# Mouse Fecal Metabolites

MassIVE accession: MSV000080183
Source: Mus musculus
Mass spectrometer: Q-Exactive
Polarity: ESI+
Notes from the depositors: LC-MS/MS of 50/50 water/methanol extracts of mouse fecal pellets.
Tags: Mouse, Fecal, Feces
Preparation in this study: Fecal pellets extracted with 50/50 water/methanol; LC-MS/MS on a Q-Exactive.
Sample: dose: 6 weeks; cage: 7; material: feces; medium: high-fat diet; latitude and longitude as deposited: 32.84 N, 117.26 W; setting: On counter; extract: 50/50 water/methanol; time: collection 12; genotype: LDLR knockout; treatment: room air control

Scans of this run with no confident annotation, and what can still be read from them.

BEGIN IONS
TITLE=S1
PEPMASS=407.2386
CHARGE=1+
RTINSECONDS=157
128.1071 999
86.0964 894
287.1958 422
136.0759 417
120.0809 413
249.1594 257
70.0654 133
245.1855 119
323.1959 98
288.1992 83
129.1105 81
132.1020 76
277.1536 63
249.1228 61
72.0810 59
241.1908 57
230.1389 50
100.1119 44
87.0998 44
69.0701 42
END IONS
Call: Ranked ion formulas (unconfirmed): C18H35N2O8+ (score 0.14, explains 81%). Neutral losses: C6H10O5 to 245.1855. Small ions: 120.0809 C8H10N+, 86.0964 C5H12N+, 70.0654 C4H8N+. Commonly read as 120.0809 (phenylalanine immonium), 86.0964 (leucine or isoleucine immonium), though other structures fit.

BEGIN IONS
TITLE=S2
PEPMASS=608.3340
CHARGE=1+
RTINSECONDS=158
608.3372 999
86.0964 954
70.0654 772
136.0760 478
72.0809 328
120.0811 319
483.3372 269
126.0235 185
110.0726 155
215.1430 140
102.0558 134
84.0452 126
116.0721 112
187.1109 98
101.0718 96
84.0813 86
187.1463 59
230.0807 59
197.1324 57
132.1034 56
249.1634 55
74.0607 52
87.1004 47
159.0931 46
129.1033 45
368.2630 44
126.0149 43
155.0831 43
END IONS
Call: Small ions: 86.0964 C5H12N+, 72.0809 C4H10N+, 70.0654 C4H8N+. Commonly read as 86.0964 (leucine or isoleucine immonium), 70.0654 (proline immonium), though other structures fit.

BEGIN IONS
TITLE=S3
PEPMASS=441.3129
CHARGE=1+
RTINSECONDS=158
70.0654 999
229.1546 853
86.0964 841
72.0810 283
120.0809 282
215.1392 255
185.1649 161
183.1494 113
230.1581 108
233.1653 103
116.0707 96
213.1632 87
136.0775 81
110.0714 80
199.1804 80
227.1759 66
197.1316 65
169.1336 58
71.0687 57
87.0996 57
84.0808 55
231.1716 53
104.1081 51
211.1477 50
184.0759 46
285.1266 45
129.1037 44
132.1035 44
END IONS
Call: Ranked ion formulas (unconfirmed): C24H45N2O3S+ (score 0.10, explains 88%); C27H41N2O3+ (score 0.09, explains 84%). Small ions: 86.0964 C5H12N+, 72.0810 C4H10N+, 70.0654 C4H8N+. Commonly read as 70.0654 (proline immonium), though other structures fit.

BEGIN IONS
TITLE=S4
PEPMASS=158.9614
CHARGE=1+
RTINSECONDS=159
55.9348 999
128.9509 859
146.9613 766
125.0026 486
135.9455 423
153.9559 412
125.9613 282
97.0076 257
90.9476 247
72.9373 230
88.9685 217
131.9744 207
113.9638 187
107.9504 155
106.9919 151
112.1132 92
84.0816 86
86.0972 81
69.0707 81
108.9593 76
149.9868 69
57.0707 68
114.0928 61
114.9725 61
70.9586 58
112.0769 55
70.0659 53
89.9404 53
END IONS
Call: Reads as inorganic or metal-containing ion. (p = 0.80)

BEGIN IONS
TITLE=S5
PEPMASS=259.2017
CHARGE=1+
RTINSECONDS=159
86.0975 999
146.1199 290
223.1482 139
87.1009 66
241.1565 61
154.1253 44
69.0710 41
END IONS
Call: C13H27N2O3+; most likely C13H26N2O3 as [M+H]+. No structure assigned. A better scan would help confirm this. (p = 0.79)

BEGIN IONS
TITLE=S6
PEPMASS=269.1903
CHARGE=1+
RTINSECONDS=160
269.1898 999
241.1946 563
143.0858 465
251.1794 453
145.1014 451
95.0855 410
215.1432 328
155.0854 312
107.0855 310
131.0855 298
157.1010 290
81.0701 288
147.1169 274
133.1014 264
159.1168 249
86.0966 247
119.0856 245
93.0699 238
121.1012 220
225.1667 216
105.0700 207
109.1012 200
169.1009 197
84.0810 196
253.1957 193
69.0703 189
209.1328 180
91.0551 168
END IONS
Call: Neutral losses: H2O to 251.1794, CO to 241.1946. Small ions: 145.1014 C11H13+, 143.0858 C11H11+, 95.0855 C7H11+.

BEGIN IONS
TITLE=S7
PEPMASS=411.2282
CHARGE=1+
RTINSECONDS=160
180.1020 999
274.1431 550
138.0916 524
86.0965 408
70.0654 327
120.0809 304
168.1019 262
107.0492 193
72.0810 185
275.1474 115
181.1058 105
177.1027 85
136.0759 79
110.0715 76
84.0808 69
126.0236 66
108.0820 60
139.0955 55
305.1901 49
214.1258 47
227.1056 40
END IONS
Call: C24H31N2O4+; most likely C24H30N2O4 as [M+H]+. No structure assigned. A better scan would help confirm this. (p = 0.83)

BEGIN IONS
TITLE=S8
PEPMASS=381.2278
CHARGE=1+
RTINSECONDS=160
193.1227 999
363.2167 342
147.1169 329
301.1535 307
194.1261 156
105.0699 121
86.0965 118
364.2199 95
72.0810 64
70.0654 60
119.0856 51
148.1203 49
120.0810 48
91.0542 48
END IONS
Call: Ranked ion formulas (unconfirmed): C22H29N4O2+ (score 0.33, explains 78%). Neutral losses: H2O to 363.2167. Small ions: 147.1169 C11H15+, 105.0699 C8H9+, 86.0965 C5H12N+.

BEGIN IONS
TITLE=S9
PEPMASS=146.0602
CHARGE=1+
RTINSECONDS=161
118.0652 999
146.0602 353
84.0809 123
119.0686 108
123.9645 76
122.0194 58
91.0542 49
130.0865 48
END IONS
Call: Ion formula C9H8NO+; adduct and structure open. Likely class: Indoles and derivatives. A better scan would help confirm this. (p = 0.96)

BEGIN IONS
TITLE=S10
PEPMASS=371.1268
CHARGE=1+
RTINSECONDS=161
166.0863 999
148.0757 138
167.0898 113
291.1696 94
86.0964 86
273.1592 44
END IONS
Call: Ranked ion formulas (unconfirmed): C16H23N2O6S+ (score 0.27, explains 86%). Small ions: 86.0964 C5H12N+.

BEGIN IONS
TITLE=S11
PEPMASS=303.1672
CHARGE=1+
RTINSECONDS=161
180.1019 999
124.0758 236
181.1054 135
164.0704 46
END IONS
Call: C17H23N2O3+; most likely C17H22N2O3 as [M+H]+. No structure assigned. (p = 0.72)

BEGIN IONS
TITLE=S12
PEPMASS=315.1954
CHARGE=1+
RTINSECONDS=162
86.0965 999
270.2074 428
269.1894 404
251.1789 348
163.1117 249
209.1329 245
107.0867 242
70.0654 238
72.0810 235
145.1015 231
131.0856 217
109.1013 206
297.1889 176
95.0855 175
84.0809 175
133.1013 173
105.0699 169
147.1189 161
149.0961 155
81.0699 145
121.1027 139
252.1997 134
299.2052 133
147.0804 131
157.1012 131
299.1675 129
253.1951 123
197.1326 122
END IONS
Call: Neutral losses: CH2O2 to 269.1894, CH2O2 + H2O to 251.1789. Small ions: 107.0867 C8H11+, 86.0965 C5H12N+, 70.0654 C4H8N+. Commonly read as 86.0965 (leucine or isoleucine immonium), 70.0654 (proline immonium), though other structures fit.

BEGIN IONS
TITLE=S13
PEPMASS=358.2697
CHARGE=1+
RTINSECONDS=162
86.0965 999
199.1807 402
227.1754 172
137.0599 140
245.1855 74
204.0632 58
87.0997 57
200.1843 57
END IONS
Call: C18H36N3O4+; most likely C18H35N3O4 as [M+H]+. No structure assigned. (p = 0.97).
Structure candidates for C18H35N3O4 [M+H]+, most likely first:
  15% Leu-leu-leu, CC(C)CC(N)C(=O)NC(CC(C)C)C(=O)NC(CC(C)C)C(=O)O
  4% Ile-Ile-Ile, CCC(C)C(N)C(=O)NC(C(=O)NC(C(=O)O)C(C)CC)C(C)CC
  81% other

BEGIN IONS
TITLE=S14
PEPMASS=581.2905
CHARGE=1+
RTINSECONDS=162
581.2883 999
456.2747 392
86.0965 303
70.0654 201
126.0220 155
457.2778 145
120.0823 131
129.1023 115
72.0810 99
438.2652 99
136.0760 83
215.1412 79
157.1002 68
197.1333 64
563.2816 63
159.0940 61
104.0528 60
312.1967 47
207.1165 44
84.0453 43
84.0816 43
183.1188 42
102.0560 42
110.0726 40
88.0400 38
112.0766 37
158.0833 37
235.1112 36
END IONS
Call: Ranked ion formulas (unconfirmed): C35H38FN4O3+ (score 0.24, explains 96%); C32H39F2N4O4+ (score 0.10, explains 96%). Neutral losses: H2O to 563.2816. Small ions: 86.0965 C5H12N+, 72.0810 C4H10N+, 70.0654 C4H8N+. Commonly read as 86.0965 (leucine or isoleucine immonium), 70.0654 (proline immonium), though other structures fit.

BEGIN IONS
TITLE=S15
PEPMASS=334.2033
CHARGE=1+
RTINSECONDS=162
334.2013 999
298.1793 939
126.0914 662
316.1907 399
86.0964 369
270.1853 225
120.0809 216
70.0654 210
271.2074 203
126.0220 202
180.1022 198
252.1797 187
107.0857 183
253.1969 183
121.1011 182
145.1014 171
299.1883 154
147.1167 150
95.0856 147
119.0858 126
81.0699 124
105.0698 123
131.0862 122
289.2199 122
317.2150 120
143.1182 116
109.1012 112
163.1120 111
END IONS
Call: Best ion formula, uncertain: C19H28NO4+. A better scan would help confirm this. (p = 0.67)

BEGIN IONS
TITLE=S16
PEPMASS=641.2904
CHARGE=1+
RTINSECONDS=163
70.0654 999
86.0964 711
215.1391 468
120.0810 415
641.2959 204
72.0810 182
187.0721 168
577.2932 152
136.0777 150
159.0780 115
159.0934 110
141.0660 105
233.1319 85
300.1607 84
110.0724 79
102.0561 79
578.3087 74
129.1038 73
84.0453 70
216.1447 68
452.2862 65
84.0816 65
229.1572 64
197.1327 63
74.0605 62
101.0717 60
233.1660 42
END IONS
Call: C29H42N6NaO9+; most likely C29H42N6O9 as [M+Na]+. No structure assigned. This ion alone may not settle the call. (p = 0.74)

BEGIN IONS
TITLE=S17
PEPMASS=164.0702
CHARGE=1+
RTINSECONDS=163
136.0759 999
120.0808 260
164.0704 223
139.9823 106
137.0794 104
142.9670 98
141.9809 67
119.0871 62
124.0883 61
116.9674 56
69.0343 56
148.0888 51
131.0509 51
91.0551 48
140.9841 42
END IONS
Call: [M+H-H2O]+ of C9H11NO3; a weak lead is Tyrosine, NC(Cc1ccc(O)cc1)C(=O)O or something close to it. (p = 0.57).
Structure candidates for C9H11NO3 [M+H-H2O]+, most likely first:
  7% Tyrosine, NC(Cc1ccc(O)cc1)C(=O)O
  3% 3-Hydroxyphenylalanine, NC(Cc1cccc(O)c1)C(=O)O
  90% other

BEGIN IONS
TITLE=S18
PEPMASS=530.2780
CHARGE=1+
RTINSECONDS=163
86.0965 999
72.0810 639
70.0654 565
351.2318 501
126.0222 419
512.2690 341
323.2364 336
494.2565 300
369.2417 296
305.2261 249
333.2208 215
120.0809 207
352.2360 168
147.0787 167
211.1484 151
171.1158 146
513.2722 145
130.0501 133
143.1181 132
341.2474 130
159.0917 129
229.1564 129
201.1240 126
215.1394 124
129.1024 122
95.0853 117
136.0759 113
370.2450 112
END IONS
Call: C26H44NO8S+; most likely C26H43NO8S as [M+H]+. No structure assigned. Likely class: Steroids and steroid derivatives. A better scan would help confirm this. (p = 0.86).
Structure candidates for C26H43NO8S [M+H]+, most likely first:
  13% CC(C=CC(=O)NCCS(=O)(=O)O)C1CCC2C3C(O)C(O)C4CC(O)CCC4(C)C3CC(O)C12C
  4% CC(CCC(=O)NCCS(=O)(=O)O)C1CCC2C3C(O)CC4CC(O)CCC4(C)C3C(O)C(=O)C12C (in silico)
  83% other

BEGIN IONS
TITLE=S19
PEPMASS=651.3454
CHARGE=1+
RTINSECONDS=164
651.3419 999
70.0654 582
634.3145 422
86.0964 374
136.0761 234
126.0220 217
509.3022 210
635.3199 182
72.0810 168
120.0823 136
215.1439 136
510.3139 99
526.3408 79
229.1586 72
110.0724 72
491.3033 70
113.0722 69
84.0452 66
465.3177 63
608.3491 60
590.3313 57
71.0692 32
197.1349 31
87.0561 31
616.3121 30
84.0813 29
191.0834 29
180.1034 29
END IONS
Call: Small ions: 86.0964 C5H12N+, 72.0810 C4H10N+, 70.0654 C4H8N+. Commonly read as 86.0964 (leucine or isoleucine immonium), 70.0654 (proline immonium), though other structures fit.
